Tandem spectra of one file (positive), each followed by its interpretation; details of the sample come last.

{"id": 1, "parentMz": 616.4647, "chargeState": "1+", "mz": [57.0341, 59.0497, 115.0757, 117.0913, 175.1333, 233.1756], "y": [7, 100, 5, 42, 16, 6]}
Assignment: Likely PPG (10), CC(O)COC(C)COC(C)COC(C)COC(C)COC(C)COC(C)COC(C)COC(C)COC(C)CO (C30H62O11, [M+NH4]+). Confidence 0.81. Retention time: 3.5 min.
Peak assignments: 57.0341 = C3H5O+ | 59.0497 = C3H7O+ | 115.0757 = C6H11O2+ | 117.0913 = C6H13O2+ | 175.1333 = C9H19O3+ | 233.1756 = C12H25O4+
Structure candidates for C30H62O11 [M+NH4]+, most likely first: PPG (10), CC(O)COC(C)COC(C)COC(C)COC(C)COC(C)COC(C)COC(C)COC(C)COC(C)CO, p=0.81 | CC(O)COC(C)COC(C)COC(C)COC(C)COCC(C)OCC(C)OCC(C)OCC(C)OCC(C)O, p=0.06 | not listed, p=0.13

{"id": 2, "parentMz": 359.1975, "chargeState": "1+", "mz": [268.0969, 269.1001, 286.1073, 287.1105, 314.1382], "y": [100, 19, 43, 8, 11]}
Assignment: Best ion formula, uncertain: C20H27N2O4+. Much of the strong signal is not assigned to this ion. Retention time: 3.6 min.

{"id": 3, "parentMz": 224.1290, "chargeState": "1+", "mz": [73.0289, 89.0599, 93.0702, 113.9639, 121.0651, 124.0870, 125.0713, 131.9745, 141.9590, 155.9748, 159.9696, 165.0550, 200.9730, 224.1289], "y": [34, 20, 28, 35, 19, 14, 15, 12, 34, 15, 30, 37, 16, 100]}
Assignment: Best ion formula, uncertain: C12H18NO3+. Retention time: 3.5 min.

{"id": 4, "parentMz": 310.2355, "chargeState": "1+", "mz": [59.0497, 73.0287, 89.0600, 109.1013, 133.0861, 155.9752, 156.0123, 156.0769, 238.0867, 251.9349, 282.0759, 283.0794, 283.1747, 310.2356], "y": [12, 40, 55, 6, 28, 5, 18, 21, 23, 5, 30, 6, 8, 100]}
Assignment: Small ions: 109.1013 C8H13+, 89.0600 C4H9O2+, 73.0287 C3H5O2+, 59.0497 C3H7O+. Possible markers: 89.0600 (polyethylene glycol unit). No formula scored well. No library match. Retention time: 3.4 min.

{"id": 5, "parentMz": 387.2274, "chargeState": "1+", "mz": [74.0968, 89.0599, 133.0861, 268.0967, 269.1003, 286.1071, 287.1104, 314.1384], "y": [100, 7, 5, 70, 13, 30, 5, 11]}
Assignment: Likely formula C22H30N2O4 ([M+H]+, ion C22H31N2O4+). Confidence 0.90. Retention time: 3.6 min.
Peak assignments: 74.0968 = C4H12N+ | 286.1071 = C16H16NO4+ (loss of C6H15N) | 314.1384 = C18H20NO4+ (loss of C4H11N)

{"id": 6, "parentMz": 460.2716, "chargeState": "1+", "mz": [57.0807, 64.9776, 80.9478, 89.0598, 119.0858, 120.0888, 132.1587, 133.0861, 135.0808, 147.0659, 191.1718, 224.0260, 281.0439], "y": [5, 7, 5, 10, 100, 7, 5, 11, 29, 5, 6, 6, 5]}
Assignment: Small ions: 119.0858 C9H11+, 89.0598 C4H9O2+. No formula scored well. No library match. Retention time: 3.5 min.

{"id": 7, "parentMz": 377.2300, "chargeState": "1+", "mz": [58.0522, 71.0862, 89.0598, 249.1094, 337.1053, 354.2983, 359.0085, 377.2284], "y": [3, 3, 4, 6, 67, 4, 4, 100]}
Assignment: Best ion formula, uncertain: C20H34NaO5+. A better scan would help confirm this. Retention time: 3.4 min.

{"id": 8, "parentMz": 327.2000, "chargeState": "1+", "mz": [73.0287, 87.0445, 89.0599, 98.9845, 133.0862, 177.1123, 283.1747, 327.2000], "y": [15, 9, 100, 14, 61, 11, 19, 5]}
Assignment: Tentatively heptaethylene glycol, OCCOCCOCCOCCOCCOCCOCCO (C14H30O8, [M+H]+). Likely class: Organooxygen compounds. Confidence 0.58. Retention time: 3.7 min.
Peak assignments: 73.0287 = C3H5O2+ | 87.0445 = C4H7O2+ | 89.0599 = C4H9O2+ | 133.0862 = C6H13O3+ (loss of C8H18O5) | 177.1123 = C8H17O4+ (loss of C6H14O4) | 283.1747 = C12H27O7+ (loss of C2H4O) | 327.2000 = precursor
Structure candidates for C14H30O8 [M+H]+, most likely first: heptaethylene glycol, OCCOCCOCCOCCOCCOCCOCCO, p=0.58 | not listed, p=0.42

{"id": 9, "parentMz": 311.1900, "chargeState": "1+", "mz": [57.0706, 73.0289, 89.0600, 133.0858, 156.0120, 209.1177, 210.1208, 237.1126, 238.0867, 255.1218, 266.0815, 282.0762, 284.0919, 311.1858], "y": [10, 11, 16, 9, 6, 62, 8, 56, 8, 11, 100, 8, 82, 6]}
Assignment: Small ions: 89.0600 C4H9O2+, 73.0289 C3H5O2+, 57.0706 C4H9+. Possible markers: 89.0600 (polyethylene glycol unit). No formula scored well. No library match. Retention time: 3.5 min.

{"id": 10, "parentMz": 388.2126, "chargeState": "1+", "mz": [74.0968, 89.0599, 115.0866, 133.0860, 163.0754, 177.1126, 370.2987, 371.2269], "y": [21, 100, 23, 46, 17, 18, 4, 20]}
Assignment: Best ion formula, uncertain: C22H30NO5+. Confidence 0.64. Retention time: 3.5 min.
Peak assignments: 74.0968 = C4H12N+ | 163.0754 = C10H11O2+

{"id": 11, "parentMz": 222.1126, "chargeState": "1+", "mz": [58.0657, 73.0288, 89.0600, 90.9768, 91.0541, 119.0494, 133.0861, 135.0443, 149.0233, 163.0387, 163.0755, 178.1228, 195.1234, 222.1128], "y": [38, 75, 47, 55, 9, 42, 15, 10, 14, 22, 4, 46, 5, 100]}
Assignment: Best ion formula, uncertain: C12H16NO3+. Confidence 0.61. Retention time: 3.7 min.
Peak assignments: 58.0657 = C3H8N+ (loss of C9H8O3) | 73.0288 = C3H5O2+ (loss of C9H11NO) | 91.0541 = C7H7+ (loss of C5H9NO3) | 119.0494 = C8H7O+ (loss of C4H9NO2) | 135.0443 = C8H7O2+ (loss of C4H9NO) | 149.0233 = C8H5O3+ (loss of C4H11N) | 163.0387 = C9H7O3+ (loss of C3H9N) | 163.0755 = C10H11O2+ (loss of C2H5NO) | 178.1228 = C11H16NO+ (loss of CO2) | 222.1128 = precursor

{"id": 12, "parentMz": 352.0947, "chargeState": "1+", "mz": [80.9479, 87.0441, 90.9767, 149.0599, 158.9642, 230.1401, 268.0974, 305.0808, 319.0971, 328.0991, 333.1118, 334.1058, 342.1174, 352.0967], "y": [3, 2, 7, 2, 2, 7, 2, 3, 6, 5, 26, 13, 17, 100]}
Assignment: Small ions: 87.0441 C4H7O2+. No formula scored well. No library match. Retention time: 3.6 min.

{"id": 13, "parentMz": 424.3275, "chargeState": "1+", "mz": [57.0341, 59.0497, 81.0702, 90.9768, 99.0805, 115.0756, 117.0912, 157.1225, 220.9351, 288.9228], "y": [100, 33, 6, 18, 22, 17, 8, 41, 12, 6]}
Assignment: Tentatively C=CCOCC(C)OCC(C)OCC(C)OCC(C)OCC(C)OCC(C)O (C21H42O7, [M+NH4]+). Likely class: Organooxygen compounds. Confidence 0.60. Retention time: 3.5 min.
Peak assignments: 57.0341 = C3H5O+ | 59.0497 = C3H7O+ | 81.0702 = C6H9+ | 99.0805 = C6H11O+ | 115.0756 = C6H11O2+ | 117.0912 = C6H13O2+ | 157.1225 = C9H17O2+
Structure candidates for C21H42O7 [M+NH4]+, most likely first: C=CCOCC(C)OCC(C)OCC(C)OCC(C)OCC(C)OCC(C)O, p=0.60 | C=CCOC(C)COC(C)COC(C)COC(C)COC(C)COC(C)CO (in silico), p=0.03 | not listed, p=0.37

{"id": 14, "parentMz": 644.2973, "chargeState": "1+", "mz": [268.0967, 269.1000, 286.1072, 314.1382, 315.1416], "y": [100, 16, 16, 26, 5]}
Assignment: Tentatively Coumarin 314, CCOC(=O)c1cc2cc3c4c(c2oc1=O)CCCN4CCC3 (C18H19NO4, [2M+NH4]+). This ion alone may not settle the call. Confidence 0.69. Retention time: 3.6 min.
Peak assignments: 268.0967 = C16H14NO3+ | 286.1072 = C16H16NO4+ | 314.1382 = C18H20NO4+

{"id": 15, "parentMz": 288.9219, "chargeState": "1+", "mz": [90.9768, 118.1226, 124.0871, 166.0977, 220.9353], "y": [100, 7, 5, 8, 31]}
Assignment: Reads as inorganic or metal-containing ion. Confidence 0.80. Retention time: 3.5 min.

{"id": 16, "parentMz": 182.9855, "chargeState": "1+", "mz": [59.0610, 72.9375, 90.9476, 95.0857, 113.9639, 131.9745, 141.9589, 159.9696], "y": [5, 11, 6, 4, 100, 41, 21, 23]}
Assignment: Reads as inorganic or metal-containing ion. Confidence 0.80. Retention time: 3.4 min.

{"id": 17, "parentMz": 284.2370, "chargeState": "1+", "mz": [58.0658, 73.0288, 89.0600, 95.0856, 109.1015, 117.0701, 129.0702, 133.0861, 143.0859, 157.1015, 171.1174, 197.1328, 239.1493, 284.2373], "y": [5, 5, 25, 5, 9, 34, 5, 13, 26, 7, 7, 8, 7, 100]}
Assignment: Likely formula C20H29N ([M+H]+, ion C20H30N+). Confidence 0.87. Retention time: 3.4 min.
Peak assignments: 58.0658 = C3H8N+ | 95.0856 = C7H11+ (loss of C13H19N) | 109.1015 = C8H13+ (loss of C12H17N) | 117.0701 = C9H9+ (loss of C11H21N) | 129.0702 = C10H9+ (loss of C10H21N) | 143.0859 = C11H11+ (loss of C9H19N) | 157.1015 = C12H13+ (loss of C8H17N) | 171.1174 = C13H15+ (loss of C7H15N) | 197.1328 = C15H17+ (loss of C5H13N) | 284.2373 = precursor
Structure candidates for C20H29N [M+H]+, most likely first: CN(C)CCC=C1c2ccccc2CCC2CCCCC12, p=0.28 | not listed, p=0.72

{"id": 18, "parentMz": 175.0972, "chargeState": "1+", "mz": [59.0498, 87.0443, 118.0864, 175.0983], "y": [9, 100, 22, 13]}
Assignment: Likely formula C8H14O4 ([M+H]+, ion C8H15O4+). Confidence 0.88. Retention time: 3.5 min.
Peak assignments: 59.0498 = C3H7O+ (loss of C5H8O3) | 87.0443 = C4H7O2+ (loss of C4H8O2) | 175.0983 = precursor

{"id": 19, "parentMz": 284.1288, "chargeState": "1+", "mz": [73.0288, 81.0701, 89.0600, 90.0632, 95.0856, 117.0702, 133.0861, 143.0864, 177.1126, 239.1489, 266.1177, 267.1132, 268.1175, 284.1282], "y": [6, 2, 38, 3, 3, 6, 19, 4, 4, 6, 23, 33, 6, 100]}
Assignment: Best ion formula, uncertain: C17H18NO3+. The call may need more than this one scan. Confidence 0.53. Retention time: 3.4 min.
Peak assignments: 73.0288 = C3H5O2+ | 81.0701 = C6H9+ | 95.0856 = C7H11+ (loss of C10H7NO3) | 117.0702 = C9H9+ (loss of C8H9NO3) | 143.0864 = C11H11+ (loss of C6H7NO3) | 266.1177 = C17H16NO2+ (loss of H2O) | 284.1282 = precursor

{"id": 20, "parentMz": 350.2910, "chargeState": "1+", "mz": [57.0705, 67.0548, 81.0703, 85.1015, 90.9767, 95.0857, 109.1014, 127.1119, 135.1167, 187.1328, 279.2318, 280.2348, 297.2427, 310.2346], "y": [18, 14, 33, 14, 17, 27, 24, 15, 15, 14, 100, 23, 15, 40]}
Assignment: Likely formula C18H36O5 ([M+NH4]+, ion C18H40NO5+). Likely class: Fatty Acyls. Confidence 0.79. Retention time: 3.4 min.
Peak assignments: 57.0705 = C4H9+ | 67.0548 = C5H7+ | 81.0703 = C6H9+ | 85.1015 = C6H13+ | 95.0857 = C7H11+ | 109.1014 = C8H13+ | 127.1119 = C8H15O+ | 135.1167 = C10H15+ | 187.1328 = C10H19O3+ (loss of C8H21NO2) | 279.2318 = C18H31O2+ (loss of H9NO3) | 297.2427 = C18H33O3+ (loss of 2 H2O + NH3)

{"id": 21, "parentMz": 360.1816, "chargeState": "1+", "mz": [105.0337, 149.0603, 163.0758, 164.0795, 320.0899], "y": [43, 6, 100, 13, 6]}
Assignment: Tentatively Di(propylene glycol) dibenzoate, CC(COCC(C)OC(=O)c1ccccc1)OC(=O)c1ccccc1 (C20H22O5, [M+NH4]+). Likely class: Benzene and substituted derivatives. Confidence 0.63. Retention time: 3.4 min.
Peak assignments: 105.0337 = C7H5O+ | 149.0603 = C9H9O2+ | 163.0758 = C10H11O2+ (loss of C10H15NO3)
Structure candidates for C20H22O5 [M+NH4]+, most likely first: Di(propylene glycol) dibenzoate, CC(COCC(C)OC(=O)c1ccccc1)OC(=O)c1ccccc1, p=0.63 | 2-(2-benzoyloxypropoxy)propyl benzoate, CC(COC(=O)c1ccccc1)OCC(C)OC(=O)c1ccccc1, p=0.14 | 2-(1-benzoyloxypropan-2-yloxy)propyl benzoate, CC(COC(=O)c1ccccc1)OC(C)COC(=O)c1ccccc1, p=0.06 | 3-(3-benzoyloxypropoxy)propyl benzoate, O=C(OCCCOCCCOC(=O)c1ccccc1)c1ccccc1, p=0.04 | not listed, p=0.13

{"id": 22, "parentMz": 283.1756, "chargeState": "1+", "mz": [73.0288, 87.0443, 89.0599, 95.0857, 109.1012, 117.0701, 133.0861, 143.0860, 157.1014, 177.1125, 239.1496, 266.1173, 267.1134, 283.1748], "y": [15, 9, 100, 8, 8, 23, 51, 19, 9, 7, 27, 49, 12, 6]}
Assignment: Likely Hexaethylene glycol, OCCOCCOCCOCCOCCOCCO (C12H26O7, [M+H]+). Confidence 0.79. Retention time: 3.4 min.
Peak assignments: 73.0288 = C3H5O2+ | 87.0443 = C4H7O2+ (loss of C8H20O5) | 89.0599 = C4H9O2+ (piece *CCOCCO) | 95.0857 = C7H11+ (loss of C5H16O7) | 109.1012 = C8H13+ (loss of C4H14O7) | 117.0701 = C9H9+ (loss of C3H18O7) | 133.0861 = C6H13O3+ (piece *CCOCCOCCO) | 143.0860 = C11H11+ (loss of CH16O7) | 177.1125 = C8H17O4+ (piece *CCOCCOCCOCCO) | 239.1496 = C10H23O6+ (loss of C2H4O) | 283.1748 = precursor
Structure candidates for C12H26O7 [M+H]+, most likely first: Hexaethylene glycol, OCCOCCOCCOCCOCCOCCO, p=0.79 | not listed, p=0.21

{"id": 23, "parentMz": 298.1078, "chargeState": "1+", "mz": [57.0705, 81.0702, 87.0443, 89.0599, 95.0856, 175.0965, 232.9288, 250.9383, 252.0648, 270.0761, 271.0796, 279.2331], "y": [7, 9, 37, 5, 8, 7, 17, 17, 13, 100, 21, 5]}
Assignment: Likely formula C17H15NO4 ([M+H]+, ion C17H16NO4+). Confidence 0.73. Retention time: 3.5 min.
Peak assignments: 57.0705 = C4H9+ | 81.0702 = C6H9+ | 87.0443 = C4H7O2+ | 95.0856 = C7H11+ | 252.0648 = C15H10NO3+ (loss of C2H6O) | 270.0761 = C15H12NO4+ (loss of C2H4)

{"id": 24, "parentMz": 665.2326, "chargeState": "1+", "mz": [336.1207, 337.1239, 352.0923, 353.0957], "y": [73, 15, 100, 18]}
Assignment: Ranked ion formulas (unconfirmed): C28H41O18+ 0.23. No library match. Retention time: 3.6 min.

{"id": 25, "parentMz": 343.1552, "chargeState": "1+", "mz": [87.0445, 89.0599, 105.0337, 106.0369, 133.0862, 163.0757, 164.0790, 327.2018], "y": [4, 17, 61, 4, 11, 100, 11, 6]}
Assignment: Tentatively Di(propylene glycol) dibenzoate, CC(COCC(C)OC(=O)c1ccccc1)OC(=O)c1ccccc1 (C20H22O5, [M+H]+). Likely class: Benzene and substituted derivatives. Confidence 0.60. Retention time: 3.5 min.
Peak assignments: 87.0445 = C4H7O2+ | 105.0337 = C7H5O+ | 163.0757 = C10H11O2+ (loss of C10H12O3)
Structure candidates for C20H22O5 [M+H]+, most likely first: Di(propylene glycol) dibenzoate, CC(COCC(C)OC(=O)c1ccccc1)OC(=O)c1ccccc1, p=0.60 | 2-(2-benzoyloxypropoxy)propyl benzoate, CC(COC(=O)c1ccccc1)OCC(C)OC(=O)c1ccccc1, p=0.11 | 3-(3-benzoyloxypropoxy)propyl benzoate, O=C(OCCCOCCCOC(=O)c1ccccc1)c1ccccc1, p=0.10 | 2-(1-benzoyloxypropan-2-yloxy)propyl benzoate, CC(COC(=O)c1ccccc1)OC(C)COC(=O)c1ccccc1, p=0.09 | not listed, p=0.10

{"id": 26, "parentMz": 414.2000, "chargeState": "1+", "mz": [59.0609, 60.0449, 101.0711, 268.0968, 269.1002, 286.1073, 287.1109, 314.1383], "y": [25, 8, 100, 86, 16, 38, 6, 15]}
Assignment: Small ions: 101.0711 C4H9N2O+, 60.0449 C2H6NO+, 59.0609 C2H7N2+. No formula scored well. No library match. Retention time: 3.6 min.

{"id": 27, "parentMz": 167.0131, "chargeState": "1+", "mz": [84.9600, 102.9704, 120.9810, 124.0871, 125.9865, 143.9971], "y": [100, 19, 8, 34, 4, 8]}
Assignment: Likely calcium adduct ion: CaC5H7N2O2+. Confidence 0.89. Retention time: 3.7 min.

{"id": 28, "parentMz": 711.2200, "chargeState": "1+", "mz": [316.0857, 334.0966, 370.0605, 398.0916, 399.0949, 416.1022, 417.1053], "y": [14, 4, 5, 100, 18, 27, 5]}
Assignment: Ranked ion formulas (unconfirmed): C26H39N4O19+ 0.09. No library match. Retention time: 3.6 min.

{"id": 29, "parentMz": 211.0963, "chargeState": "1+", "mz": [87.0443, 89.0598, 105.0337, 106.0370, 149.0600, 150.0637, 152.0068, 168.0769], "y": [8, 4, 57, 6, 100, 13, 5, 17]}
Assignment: Tentatively 2-(2-Hydroxyethoxy)ethyl benzoate, O=C(OCCOCCO)c1ccccc1 (C11H14O4, [M+H]+). Likely class: Benzene and substituted derivatives. Confidence 0.57. Retention time: 3.7 min.
Peak assignments: 87.0443 = C4H7O2+ (loss of C7H8O2) | 89.0598 = C4H9O2+ (loss of C7H6O2) | 105.0337 = C7H5O+ (loss of C4H10O3) | 149.0600 = C9H9O2+ (loss of C2H6O2)
Structure candidates for C11H14O4 [M+H]+, most likely first: 2-(2-Hydroxyethoxy)ethyl benzoate, O=C(OCCOCCO)c1ccccc1, p=0.57 | not listed, p=0.43

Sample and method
Sample origin: Homo sapiens
Mass spectrometer: Q Exactive
Run details: extract: ethanol-water (9:1); run type: standard; method: C18 reverse phase, positive ESI, Q Exactive
Accession: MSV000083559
